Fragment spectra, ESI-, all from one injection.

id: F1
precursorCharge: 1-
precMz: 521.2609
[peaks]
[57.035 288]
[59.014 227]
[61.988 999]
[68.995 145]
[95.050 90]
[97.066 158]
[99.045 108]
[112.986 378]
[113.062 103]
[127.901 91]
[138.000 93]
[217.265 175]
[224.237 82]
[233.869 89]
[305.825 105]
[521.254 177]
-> Low-mass fragments fit 113.062 C6H9O2-, 99.045 C5H7O2-, 97.066 C6H9O-, 95.050 C6H7O-, 59.014 C2H3O2-, 57.035 C3H5O-. No formula scored well. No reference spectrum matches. RT 2.1 min. CE 28.

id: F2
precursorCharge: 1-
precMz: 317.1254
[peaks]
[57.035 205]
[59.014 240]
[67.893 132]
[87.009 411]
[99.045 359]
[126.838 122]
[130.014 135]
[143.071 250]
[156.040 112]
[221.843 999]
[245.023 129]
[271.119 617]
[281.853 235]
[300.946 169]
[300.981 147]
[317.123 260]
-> Tentative composition C14H21O8-. The spectrum may be mixed. RT 2.1 min. CE 28.

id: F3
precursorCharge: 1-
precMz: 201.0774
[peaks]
[57.035 156] <C3H5O- (loss of C6H8O4)>
[59.014 338] <C2H3O2- (loss of C7H10O3)>
[73.029 69] <C3H5O2- (loss of C6H8O3)>
[87.009 999] <C3H3O3- (loss of C6H10O2)>
[99.045 84] <C5H7O2- (loss of C4H6O3)>
[99.927 67]
[103.004 147] <C3H3O4- (loss of C6H10O)>
[113.061 319] <C6H9O2- (loss of C3H4O3)>
[116.929 136]
[127.040 91] <C6H7O3- (loss of C3H6O2)>
[139.113 561]
[157.087 138] <C8H13O3- (loss of CO2)>
[164.836 354]
[166.833 157]
[183.103 116]
[186.874 65]
[201.079 538] <precursor>
-> Tentative composition C9H13O5-. This spectrum alone may not be enough to confirm it. (p = 0.70) The spectrum may be mixed. RT 2.1 min. CE 28.

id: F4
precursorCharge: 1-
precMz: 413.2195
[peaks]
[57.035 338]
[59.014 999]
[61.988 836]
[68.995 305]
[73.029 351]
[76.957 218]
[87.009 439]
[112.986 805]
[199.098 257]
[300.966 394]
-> Tentative composition C21H33O8-. Another ion of the same compound would help confirm this. The spectrum may be mixed. RT 2.1 min. CE 28.

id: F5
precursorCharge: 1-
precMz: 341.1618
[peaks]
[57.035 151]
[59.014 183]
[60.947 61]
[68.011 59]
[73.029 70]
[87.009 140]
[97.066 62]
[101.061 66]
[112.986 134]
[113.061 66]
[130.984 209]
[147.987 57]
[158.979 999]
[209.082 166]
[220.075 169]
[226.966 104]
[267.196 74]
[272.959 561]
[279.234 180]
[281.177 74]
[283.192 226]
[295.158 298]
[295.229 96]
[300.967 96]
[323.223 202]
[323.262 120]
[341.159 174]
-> The ion is C17H25O7-. This scan alone may not settle the call. The spectrum may be mixed. RT 2.1 min. CE 28.

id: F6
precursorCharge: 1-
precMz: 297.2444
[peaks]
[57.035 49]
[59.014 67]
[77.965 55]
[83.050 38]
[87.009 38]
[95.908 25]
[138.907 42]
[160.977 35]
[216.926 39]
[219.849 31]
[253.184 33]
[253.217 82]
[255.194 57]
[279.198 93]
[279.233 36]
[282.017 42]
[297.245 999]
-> Tentative composition C18H33O3-. This scan alone may not settle the call. The spectrum may be mixed. RT 2.1 min. CE 28.

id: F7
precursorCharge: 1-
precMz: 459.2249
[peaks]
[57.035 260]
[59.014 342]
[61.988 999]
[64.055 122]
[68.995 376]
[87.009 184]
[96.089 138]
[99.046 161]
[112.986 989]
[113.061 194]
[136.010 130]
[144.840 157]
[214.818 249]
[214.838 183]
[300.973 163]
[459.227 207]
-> Low-mass fragments fit 113.061 C6H9O2-, 99.046 C5H7O2-, 87.009 C3H3O3-, 59.014 C2H3O2-, 57.035 C3H5O-. No formula scored well. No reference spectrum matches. The spectrum may be mixed. RT 2.1 min. CE 28.

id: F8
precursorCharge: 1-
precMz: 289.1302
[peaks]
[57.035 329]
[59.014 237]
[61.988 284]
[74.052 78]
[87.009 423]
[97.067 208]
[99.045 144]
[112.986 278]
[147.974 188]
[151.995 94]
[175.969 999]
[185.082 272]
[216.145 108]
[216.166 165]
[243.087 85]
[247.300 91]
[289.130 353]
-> Tentative composition C13H21O7-. This scan alone may not settle the call. Some main peaks are unassigned, so the spectrum may be mixed. RT 2.1 min. CE 28.

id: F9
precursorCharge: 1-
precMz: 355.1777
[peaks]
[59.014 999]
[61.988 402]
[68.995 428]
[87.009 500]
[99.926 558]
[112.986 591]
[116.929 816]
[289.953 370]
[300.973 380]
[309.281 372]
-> The ion is C18H27O7-. Another ion of the same compound would help confirm this. The spectrum may be mixed. RT 2.1 min. CE 28.

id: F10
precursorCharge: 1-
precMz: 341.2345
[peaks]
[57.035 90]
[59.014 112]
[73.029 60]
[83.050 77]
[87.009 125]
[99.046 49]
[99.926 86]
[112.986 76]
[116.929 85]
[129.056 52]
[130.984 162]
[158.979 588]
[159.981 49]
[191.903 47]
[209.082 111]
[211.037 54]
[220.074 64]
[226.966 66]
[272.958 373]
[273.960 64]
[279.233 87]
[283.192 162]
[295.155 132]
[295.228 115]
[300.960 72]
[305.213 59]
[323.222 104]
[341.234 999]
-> Tentative composition C19H33O5-. This scan alone may not settle the call. The spectrum may be mixed. RT 2.1 min. CE 28.

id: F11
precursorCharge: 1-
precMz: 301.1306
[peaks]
[57.035 345] <C3H5O->
[59.014 306] <C2H3O2->
[87.009 899] <C3H3O3->
[88.907 187]
[97.066 346] <C6H9O->
[99.045 254] <C5H7O2->
[112.986 244]
[151.857 204]
[183.139 777] <C11H19O2- (loss of C3H2O5)>
[185.082 402] <C9H13O4- (loss of C5H8O3)>
[213.224 999]
[255.233 605]
[265.929 364]
[297.102 222]
[301.128 608] <precursor>
-> Tentative composition C14H21O7-. This scan alone may not settle the call. (p = 0.76) The spectrum may be mixed. RT 2.2 min. CE 28.

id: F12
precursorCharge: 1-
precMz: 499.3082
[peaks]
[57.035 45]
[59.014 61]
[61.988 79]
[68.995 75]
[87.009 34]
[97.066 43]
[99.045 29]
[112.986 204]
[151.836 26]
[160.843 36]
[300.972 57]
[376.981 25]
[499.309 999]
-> Low-mass fragments fit 97.066 C6H9O-, 87.009 C3H3O3-, 59.014 C2H3O2-, 57.035 C3H5O-. No formula scored well. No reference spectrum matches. The spectrum may be mixed. RT 2.2 min. CE 28.

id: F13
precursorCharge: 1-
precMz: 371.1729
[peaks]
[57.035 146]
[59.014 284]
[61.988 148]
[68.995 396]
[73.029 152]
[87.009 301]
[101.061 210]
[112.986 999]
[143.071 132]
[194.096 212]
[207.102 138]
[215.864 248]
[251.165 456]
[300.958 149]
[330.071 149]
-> Low-mass fragments fit 101.061 C5H9O2-, 87.009 C3H3O3-, 59.014 C2H3O2-, 57.035 C3H5O-. No formula scored well. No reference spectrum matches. The spectrum may be mixed. RT 2.2 min. CE 28.

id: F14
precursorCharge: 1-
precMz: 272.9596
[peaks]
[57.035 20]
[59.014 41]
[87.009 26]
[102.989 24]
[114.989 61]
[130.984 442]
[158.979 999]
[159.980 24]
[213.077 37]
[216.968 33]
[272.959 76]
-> Reads as inorganic or metal-containing ion. (p = 0.80). RT 2.2 min. CE 28.

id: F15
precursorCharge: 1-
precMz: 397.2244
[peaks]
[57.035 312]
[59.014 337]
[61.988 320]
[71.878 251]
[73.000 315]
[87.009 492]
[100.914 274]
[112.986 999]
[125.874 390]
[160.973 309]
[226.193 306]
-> Tentative composition C21H33O7-. This scan alone may not settle the call. The spectrum may be mixed. RT 2.2 min. CE 28.

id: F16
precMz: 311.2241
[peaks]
[51.971 17]
[57.035 33] <C3H5O->
[59.014 45] <C2H3O2->
[72.990 20]
[73.029 109] <C3H5O2->
[101.061 23] <C5H9O2->
[129.056 23] <C6H9O3- (loss of C12H22O)>
[139.114 29] <C9H15O- (loss of C9H16O3)>
[140.090 21]
[158.978 43]
[171.102 21] <C9H15O3- (loss of C9H16O)>
[211.135 20] <C12H19O3- (loss of C6H12O)>
[216.008 23]
[216.027 33]
[254.082 31]
[254.848 21]
[293.213 144] <C18H29O3- (loss of H2O)>
[300.961 23]
[311.223 999] <precursor>
-> Tentative composition C18H31O4-. (p = 0.80) The spectrum may be mixed. RT 2.2 min. CE 28.

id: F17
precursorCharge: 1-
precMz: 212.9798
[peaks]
[118.924 63]
[123.878 29]
[125.098 21]
[139.113 57]
[151.113 50]
[168.990 999] <C3F7- (loss of CO2)>
[169.087 38]
[169.124 65]
[177.904 206]
-> Likely PFBA, O=C(O)C(F)(F)C(F)(F)C(F)(F)F or a close isomer (C4HF7O2, [M-H]-). Likely class: Alkyl halides. (p = 0.83). RT 2.2 min. CE 28.
Candidates for C4HF7O2 [M-H]-, with the chance of each: PFBA, O=C(O)C(F)(F)C(F)(F)C(F)(F)F 48% | none of these 52%

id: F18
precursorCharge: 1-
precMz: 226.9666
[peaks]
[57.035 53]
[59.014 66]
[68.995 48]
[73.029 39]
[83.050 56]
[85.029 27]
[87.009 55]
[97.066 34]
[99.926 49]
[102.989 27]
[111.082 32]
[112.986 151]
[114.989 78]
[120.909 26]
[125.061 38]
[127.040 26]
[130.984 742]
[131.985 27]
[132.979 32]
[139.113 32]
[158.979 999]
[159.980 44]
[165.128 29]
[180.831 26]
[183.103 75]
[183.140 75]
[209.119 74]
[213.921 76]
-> No formula scored well. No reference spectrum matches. The spectrum may be mixed. RT 2.2 min. CE 28.

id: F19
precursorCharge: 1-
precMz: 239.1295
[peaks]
[57.035 82] <C3H5O- (loss of C10H14O3)>
[59.014 57] <C2H3O2- (loss of C11H16O2)>
[61.988 48]
[68.995 146]
[83.013 46] <C4H3O2- (loss of C9H16O2)>
[87.009 53] <C3H3O3- (loss of C10H16O)>
[89.071 36]
[109.066 58] <C7H9O- (loss of C6H10O3)>
[111.046 64] <C6H7O2- (loss of C7H12O2)>
[112.986 497]
[135.082 122] <C9H11O- (loss of C4H8O3)>
[137.061 69] <C8H9O2- (loss of C5H10O2)>
[151.113 90] <C10H15O- (loss of C3H4O3)>
[167.144 75] <C11H19O- (loss of C2O3)>
[174.923 40]
[177.130 41] <C12H17O- (loss of CH2O3)>
[179.109 44] <C11H15O2- (loss of C2H4O2)>
[183.913 45]
[195.103 133] <C11H15O3- (loss of C2H4O)>
[195.139 999] <C12H19O2- (loss of CO2)>
[216.801 75]
[223.029 55]
[239.129 246] <precursor>
-> Tentative composition C13H19O4-. (p = 0.75) The spectrum may be mixed. RT 2.2 min. CE 28.

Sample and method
Source: Mus musculus
Mass spectrometer: Thermo Q Exactive HF hybrid Orbitrap
Sample: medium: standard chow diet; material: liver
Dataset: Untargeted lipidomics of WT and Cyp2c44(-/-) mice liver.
